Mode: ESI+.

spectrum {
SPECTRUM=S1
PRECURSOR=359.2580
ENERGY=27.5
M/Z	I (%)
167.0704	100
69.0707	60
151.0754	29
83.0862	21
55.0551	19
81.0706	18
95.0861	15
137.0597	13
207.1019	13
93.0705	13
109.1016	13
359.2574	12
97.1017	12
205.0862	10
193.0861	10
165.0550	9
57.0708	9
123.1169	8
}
C23H35O3+; most likely C23H34O3 as [M+H]+. No structure assigned. (p = 0.84).
Chance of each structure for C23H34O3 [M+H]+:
COC1=CC(=O)C(CCC(C)CCC=C(C)CCC=C(C)C)=C(C)C1=O (in silico): 0.08
COC1=CC(=O)C(C)=C(CC=C(C)CCCC(C)CCC=C(C)C)C1=O (in silico): 0.03
not listed: 0.89
Annotated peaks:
m/z 359.2574 precursor
m/z 207.1019 C12H15O3+
m/z 205.0862 C12H13O3+
m/z 193.0861 C11H13O3+
m/z 167.0704 C9H11O3+
m/z 165.0550 C9H9O3+
m/z 151.0754 C9H11O2+
m/z 137.0597 C8H9O2+
m/z 123.1169 C9H15+
m/z 109.1016 C8H13+
m/z 97.1017 C7H13+
m/z 95.0861 C7H11+
m/z 93.0705 C7H9+
m/z 83.0862 C6H11+
m/z 81.0706 C6H9+
m/z 69.0707 C5H9+
m/z 57.0708 C4H9+
m/z 55.0551 C4H7+

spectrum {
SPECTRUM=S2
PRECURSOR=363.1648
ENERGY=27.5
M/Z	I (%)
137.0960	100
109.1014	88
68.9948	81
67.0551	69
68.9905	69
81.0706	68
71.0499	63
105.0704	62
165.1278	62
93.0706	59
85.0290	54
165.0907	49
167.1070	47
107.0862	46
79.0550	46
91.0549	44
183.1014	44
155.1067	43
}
C16H27O9+; most likely C16H26O9 as [M+H]+. No structure assigned. (p = 0.87).
Annotated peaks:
m/z 183.1014 C10H15O3+
m/z 167.1070 C10H15O2+
m/z 165.1278 C11H17O+
m/z 165.0907 C10H13O2+
m/z 155.1067 C9H15O2+
m/z 137.0960 C9H13O+
m/z 109.1014 C8H13+
m/z 107.0862 C8H11+
m/z 105.0704 C8H9+
m/z 93.0706 C7H9+
m/z 91.0549 C7H7+
m/z 85.0290 C4H5O2+
m/z 81.0706 C6H9+
m/z 79.0550 C6H7+
m/z 71.0499 C4H7O+
m/z 67.0551 C5H7+

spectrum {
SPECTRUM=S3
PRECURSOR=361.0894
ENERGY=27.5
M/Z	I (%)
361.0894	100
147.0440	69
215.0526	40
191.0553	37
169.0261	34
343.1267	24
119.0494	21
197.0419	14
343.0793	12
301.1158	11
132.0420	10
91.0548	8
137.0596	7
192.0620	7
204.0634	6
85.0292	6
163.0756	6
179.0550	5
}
Likely O=C(C=Cc1ccc(O)cc1)OC1CC(O)(C(=O)O)CC(O)C1O or a close isomer (C16H18O8, [M+Na]+). (p = 0.80).
Chance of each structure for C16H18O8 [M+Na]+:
O=C(C=Cc1ccc(O)cc1)OC1CC(O)(C(=O)O)CC(O)C1O: 0.19
4-P-Coumaroylquinic acid, O=C(C=Cc1ccc(O)cc1)OC1C(O)CC(O)(C(=O)O)CC1O: 0.11
O=C(C=Cc1ccc(O)cc1)OC(=O)C1(O)CC(O)C(O)C(O)C1: 0.04
not listed: 0.66
Annotated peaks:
m/z 361.0894 precursor
m/z 343.0793 C16H16NaO7+ (H2O lost)
m/z 215.0526 C7H12NaO6+
m/z 197.0419 C7H10NaO5+
m/z 191.0553 C7H11O6+
m/z 179.0550 C6H11O6+
m/z 169.0261 C9H6NaO2+
m/z 163.0756 C10H11O2+
m/z 147.0440 C9H7O2+
m/z 137.0596 C8H9O2+
m/z 119.0494 C8H7O+
m/z 91.0548 C7H7+
m/z 85.0292 C4H5O2+

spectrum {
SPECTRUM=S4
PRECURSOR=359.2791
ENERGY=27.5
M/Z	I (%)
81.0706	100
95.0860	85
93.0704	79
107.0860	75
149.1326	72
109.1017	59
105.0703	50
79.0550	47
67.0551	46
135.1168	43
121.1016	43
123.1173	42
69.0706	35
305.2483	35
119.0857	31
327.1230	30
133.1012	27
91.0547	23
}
C20H39O5+; most likely C20H38O5 as [M+H]+. No structure assigned. (p = 0.70).
Annotated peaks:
m/z 305.2483 C20H33O2+ (3 H2O lost)
m/z 149.1326 C11H17+
m/z 135.1168 C10H15+
m/z 133.1012 C10H13+
m/z 123.1173 C9H15+
m/z 121.1016 C9H13+
m/z 119.0857 C9H11+
m/z 109.1017 C8H13+
m/z 107.0860 C8H11+
m/z 105.0703 C8H9+
m/z 95.0860 C7H11+
m/z 93.0704 C7H9+
m/z 91.0547 C7H7+
m/z 81.0706 C6H9+
m/z 79.0550 C6H7+
m/z 69.0706 C5H9+
m/z 67.0551 C5H7+

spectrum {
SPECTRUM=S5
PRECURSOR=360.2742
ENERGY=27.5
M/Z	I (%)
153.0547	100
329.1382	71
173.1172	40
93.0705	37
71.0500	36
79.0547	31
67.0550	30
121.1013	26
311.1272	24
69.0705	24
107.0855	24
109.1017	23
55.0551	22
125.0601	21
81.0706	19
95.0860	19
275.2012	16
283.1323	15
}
Tentative composition C19H38NO5+. (p = 0.77).
Annotated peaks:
m/z 275.2012 C18H27O2+ (CH11NO3 lost)
m/z 173.1172 C9H17O3+
m/z 153.0547 C8H9O3+
m/z 125.0601 C7H9O2+
m/z 121.1013 C9H13+
m/z 109.1017 C8H13+
m/z 107.0855 C8H11+
m/z 95.0860 C7H11+
m/z 93.0705 C7H9+
m/z 81.0706 C6H9+
m/z 79.0547 C6H7+
m/z 71.0500 C4H7O+
m/z 69.0705 C5H9+
m/z 67.0550 C5H7+
m/z 55.0551 C4H7+

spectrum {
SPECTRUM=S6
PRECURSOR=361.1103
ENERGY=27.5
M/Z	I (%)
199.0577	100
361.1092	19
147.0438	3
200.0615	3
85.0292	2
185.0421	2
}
Precursor loses C6H10O5 to 199.0577. Tentative formulas, best first: C13H22NaO10+ 0.77. The first would be C13H22O10 as [M+Na]+.

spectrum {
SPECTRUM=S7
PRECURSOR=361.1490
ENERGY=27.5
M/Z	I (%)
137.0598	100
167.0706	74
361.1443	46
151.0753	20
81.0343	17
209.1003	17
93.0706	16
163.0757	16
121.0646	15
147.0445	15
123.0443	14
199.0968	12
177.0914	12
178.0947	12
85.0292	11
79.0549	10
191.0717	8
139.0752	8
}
C16H25O9+; most likely C16H24O9 as [M+H]+. No structure assigned. (p = 0.72).
Annotated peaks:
m/z 199.0968 C10H15O4+
m/z 177.0914 C11H13O2+
m/z 167.0706 C9H11O3+
m/z 163.0757 C10H11O2+
m/z 151.0753 C9H11O2+
m/z 147.0445 C9H7O2+
m/z 139.0752 C8H11O2+
m/z 137.0598 C8H9O2+
m/z 123.0443 C7H7O2+
m/z 121.0646 C8H9O+
m/z 93.0706 C7H9+
m/z 85.0292 C4H5O2+
m/z 81.0343 C5H5O+
m/z 79.0549 C6H7+

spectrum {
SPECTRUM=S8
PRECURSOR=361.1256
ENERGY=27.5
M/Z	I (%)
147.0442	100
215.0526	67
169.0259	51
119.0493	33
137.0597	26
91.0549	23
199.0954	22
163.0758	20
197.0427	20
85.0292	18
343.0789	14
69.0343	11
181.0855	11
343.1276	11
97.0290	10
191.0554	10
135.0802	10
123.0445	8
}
Low-mass fragments fit 123.0445 C7H7O2+, 97.0290 C5H5O2+, 91.0549 C7H7+. Tentative formulas, best first: C17H22NaO7+ 0.28.

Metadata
Source given for the study: Schisandra chinensis
Mass spectrometer: Q Exactive
Study: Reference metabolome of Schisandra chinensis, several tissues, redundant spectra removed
